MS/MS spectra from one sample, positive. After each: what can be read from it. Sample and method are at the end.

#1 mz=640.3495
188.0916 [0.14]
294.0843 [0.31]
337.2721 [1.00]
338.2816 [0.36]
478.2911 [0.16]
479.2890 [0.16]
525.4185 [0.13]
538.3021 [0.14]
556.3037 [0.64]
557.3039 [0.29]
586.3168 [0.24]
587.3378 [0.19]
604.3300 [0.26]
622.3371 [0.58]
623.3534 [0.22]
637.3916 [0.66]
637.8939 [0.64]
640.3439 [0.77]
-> Losses from the precursor: H2O to 622.3371, 2 H2O to 604.3300, 3 H2O to 586.3168, C6H10O5 to 478.2911. No formula scored well. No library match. RT = 4.1 min

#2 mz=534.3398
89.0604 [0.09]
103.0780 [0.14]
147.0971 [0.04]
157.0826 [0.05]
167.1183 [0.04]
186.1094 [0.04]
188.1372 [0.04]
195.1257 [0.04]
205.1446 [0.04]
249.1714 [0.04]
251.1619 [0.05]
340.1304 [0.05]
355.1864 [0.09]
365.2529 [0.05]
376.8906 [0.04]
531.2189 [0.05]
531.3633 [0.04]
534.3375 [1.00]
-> By mass alone: 89.0604 C4H9O2+. Commonly read as 89.0604 (polyethylene glycol unit), though other structures fit. No formula scored well. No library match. RT = 4.1 min

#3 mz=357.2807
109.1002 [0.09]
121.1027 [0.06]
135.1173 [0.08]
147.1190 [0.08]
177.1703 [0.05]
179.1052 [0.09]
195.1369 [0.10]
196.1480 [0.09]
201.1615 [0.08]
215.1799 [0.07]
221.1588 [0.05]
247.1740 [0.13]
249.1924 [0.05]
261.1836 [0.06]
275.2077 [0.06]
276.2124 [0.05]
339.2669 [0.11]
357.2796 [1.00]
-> Tentative composition C24H37O2+. RT = 4.1 min

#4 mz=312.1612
112.0759 [0.09] [C6H10NO+]
116.0596 [0.10]
141.0706 [0.25] [C11H9+]
143.0842 [0.07] [C11H11+]
164.1081 [0.08] [C10H14NO+]
169.0657 [0.10] [C12H9O+]
197.0560 [0.08]
199.0797 [0.32]
200.8469 [0.14]
204.9441 [0.06]
209.1244 [0.10]
218.8725 [0.08]
227.0714 [1.00] [C14H11O3+ loss of C5H11N]
228.0762 [0.06]
229.0857 [0.09] [C14H13O3+ loss of C5H9N]
274.1085 [0.10]
275.2024 [0.14]
297.1856 [0.07]
-> The ion is C19H22NO3+. This scan alone may not settle the call. RT = 4.2 min

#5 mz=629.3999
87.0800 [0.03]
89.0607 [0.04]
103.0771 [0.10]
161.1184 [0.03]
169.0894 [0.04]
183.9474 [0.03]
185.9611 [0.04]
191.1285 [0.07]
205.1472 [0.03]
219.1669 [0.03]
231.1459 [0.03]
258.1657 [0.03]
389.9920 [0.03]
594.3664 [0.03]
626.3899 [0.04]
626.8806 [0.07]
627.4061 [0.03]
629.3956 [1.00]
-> Losses from the precursor: H2O + NH3 to 594.3664. By mass alone: 103.0771 C5H11O2+, 89.0607 C4H9O2+. Commonly read as 89.0607 (polyethylene glycol unit), though other structures fit. No formula scored well. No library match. RT = 4.2 min

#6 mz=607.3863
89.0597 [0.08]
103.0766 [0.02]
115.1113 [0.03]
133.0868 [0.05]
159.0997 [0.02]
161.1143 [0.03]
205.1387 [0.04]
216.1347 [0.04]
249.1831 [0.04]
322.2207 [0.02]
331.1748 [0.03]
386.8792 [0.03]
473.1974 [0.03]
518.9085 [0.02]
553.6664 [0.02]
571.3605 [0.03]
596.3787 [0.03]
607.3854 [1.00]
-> Losses from the precursor: 2 H2O to 571.3605. By mass alone: 89.0597 C4H9O2+. Commonly read as 89.0597 (polyethylene glycol unit), though other structures fit. No formula scored well. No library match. RT = 4.2 min

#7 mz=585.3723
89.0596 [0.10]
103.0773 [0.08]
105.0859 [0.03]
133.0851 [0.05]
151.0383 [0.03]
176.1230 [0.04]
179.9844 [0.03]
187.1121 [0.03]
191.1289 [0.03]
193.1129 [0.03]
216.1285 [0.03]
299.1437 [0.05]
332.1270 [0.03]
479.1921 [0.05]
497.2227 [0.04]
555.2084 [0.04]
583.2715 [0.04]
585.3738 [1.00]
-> By mass alone: 89.0596 C4H9O2+. Commonly read as 89.0596 (polyethylene glycol unit), though other structures fit. No formula scored well. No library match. RT = 4.2 min

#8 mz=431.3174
139.1104 [0.04] [C9H15O+]
145.1041 [0.04]
149.0982 [0.05]
157.0692 [0.04]
159.0287 [0.04]
163.1130 [0.04] [C11H15O+]
177.1123 [0.05]
177.1286 [0.05] [C12H17O+]
215.1797 [0.06] [C16H23+]
297.2254 [0.05]
367.3059 [0.08]
377.2856 [0.04] [C27H37O+ loss of 3 H2O]
395.2950 [0.31] [C27H39O2+ loss of 2 H2O]
396.2970 [0.06]
413.3105 [0.16]
414.3118 [0.08]
429.2754 [0.04]
431.3151 [1.00] [C27H43O4+ (precursor)]
-> Tentative composition C27H43O4+. RT = 4.4 min

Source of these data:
Organism: Homo sapiens
Acquired on: maXis
Preparation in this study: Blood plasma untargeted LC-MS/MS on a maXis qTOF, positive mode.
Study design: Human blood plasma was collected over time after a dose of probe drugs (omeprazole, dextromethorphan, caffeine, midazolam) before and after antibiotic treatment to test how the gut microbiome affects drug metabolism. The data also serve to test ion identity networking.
Material: blood plasma
Method: LC-MS/MS positive mode maXis
Clinical group: before antibiotics
Time: 000 min after dosing
Treatment: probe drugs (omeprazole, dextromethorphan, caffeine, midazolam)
Project: INN - Drug Metabolism Blood
Accession: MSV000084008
